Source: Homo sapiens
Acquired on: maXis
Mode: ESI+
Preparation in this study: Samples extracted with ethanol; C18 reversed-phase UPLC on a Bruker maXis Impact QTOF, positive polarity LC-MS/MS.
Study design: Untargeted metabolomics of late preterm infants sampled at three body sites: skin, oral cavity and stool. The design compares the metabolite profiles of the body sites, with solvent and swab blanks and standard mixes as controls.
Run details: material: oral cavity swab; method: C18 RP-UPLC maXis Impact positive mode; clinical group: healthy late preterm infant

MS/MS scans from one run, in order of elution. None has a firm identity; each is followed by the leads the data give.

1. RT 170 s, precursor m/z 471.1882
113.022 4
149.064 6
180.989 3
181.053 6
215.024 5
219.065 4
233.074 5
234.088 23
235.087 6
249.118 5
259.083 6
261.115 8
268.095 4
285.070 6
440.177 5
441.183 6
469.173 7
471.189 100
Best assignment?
Composition C20H32NaO11+; not identified further. This scan alone may not settle the call.

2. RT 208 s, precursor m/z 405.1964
105.038 9
122.038 4
123.045 5 C7H7O2+
133.066 9 C9H9O+
149.063 10
151.039 4
161.064 5
163.078 15
167.072 100 C9H11O3+
168.077 15
173.060 4
173.099 5
175.076 4
181.088 6 C10H13O3+
193.090 16
197.018 4
247.094 5
405.193 7 precursor
Best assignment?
Likely formula C22H28O7 ([M+H]+, ion C22H29O7+). This scan alone may not settle the call. Estimated probability 0.71.

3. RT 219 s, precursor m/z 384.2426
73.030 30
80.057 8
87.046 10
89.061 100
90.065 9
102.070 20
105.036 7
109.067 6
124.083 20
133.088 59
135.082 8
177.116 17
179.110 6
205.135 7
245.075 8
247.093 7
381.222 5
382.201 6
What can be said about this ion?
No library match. Formula: undetermined. Small ions: 89.061 C4H9O2+, 73.030 C3H5O2+. Commonly read as 89.061 (polyethylene glycol unit), though other structures fit.

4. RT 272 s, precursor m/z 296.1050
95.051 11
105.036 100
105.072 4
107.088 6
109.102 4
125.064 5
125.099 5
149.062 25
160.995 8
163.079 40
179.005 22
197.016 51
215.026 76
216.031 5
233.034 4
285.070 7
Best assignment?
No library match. Tentative formulas, best first: C13H18N3O3S+ (score 0.09, explains 83%). Small ions: 107.088 C8H11+.

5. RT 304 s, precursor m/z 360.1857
105.035 81 C7H5O+
106.037 7
109.064 4
109.102 4 C8H13+
149.062 11
163.077 100 C10H11O2+
164.082 14
215.028 6
271.130 3
285.071 4
Annotation?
[M+NH4]+ of C20H22O5; best candidate, uncertain: Di(propylene glycol) dibenzoate, CC(COCC(C)OC(=O)c1ccccc1)OC(=O)c1ccccc1. Likely class: Benzene and substituted derivatives. Estimated probability 0.62.
Possible structures for C20H22O5 [M+NH4]+ (probability): Di(propylene glycol) dibenzoate, CC(COCC(C)OC(=O)c1ccccc1)OC(=O)c1ccccc1: 62% | 2-(2-benzoyloxypropoxy)propyl benzoate, CC(COC(=O)c1ccccc1)OCC(C)OC(=O)c1ccccc1: 14% | 2-(1-benzoyloxypropan-2-yloxy)propyl benzoate, CC(COC(=O)c1ccccc1)OC(C)COC(=O)c1ccccc1: 6% | 3-(3-benzoyloxypropoxy)propyl benzoate, O=C(OCCCOCCCOC(=O)c1ccccc1)c1ccccc1: 4% | not listed: 14%

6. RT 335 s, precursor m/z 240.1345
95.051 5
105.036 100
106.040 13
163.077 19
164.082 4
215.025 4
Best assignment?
Likely formula C13H18O4 ([M+H]+, ion C13H19O4+). Likely class: Benzene and substituted derivatives. What was isolated is the M+1 isotope of that ion. Estimated probability 0.87.

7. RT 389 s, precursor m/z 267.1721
98.985 100 H4O4P+
105.034 8
116.990 7
131.086 5 C10H11+
179.004 6
197.013 12
215.024 11
Annotation?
Likely formula C12H27O4P ([M+H]+, ion C12H28O4P+). Likely class: Organic phosphoric acids and derivatives. Estimated probability 0.89.
Possible structures for C12H27O4P [M+H]+ (probability): Tributyl phosphate, CCCCOP(=O)(OCCCC)OCCCC: 30% | not listed: 70%

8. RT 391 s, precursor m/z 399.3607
81.072 4 C6H9+
105.034 10 C7H5O+
115.959 4
149.061 17 C9H9O2+
150.063 4
179.003 10
197.014 13
215.025 15
296.296 100 C19H38NO+
297.300 14
311.192 4
329.203 7
379.316 7
397.285 5
What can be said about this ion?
[M+H]+ of C23H46N2O3; probably pendecamaine, CCCCCCCCCCCCCCCC(=O)NCCC[N+](C)(C)CC(=O)[O-] or a near isomer. Estimated probability 0.78.
Possible structures for C23H46N2O3 [M+H]+ (probability): pendecamaine, CCCCCCCCCCCCCCCC(=O)NCCC[N+](C)(C)CC(=O)[O-]: 78% | not listed: 22%
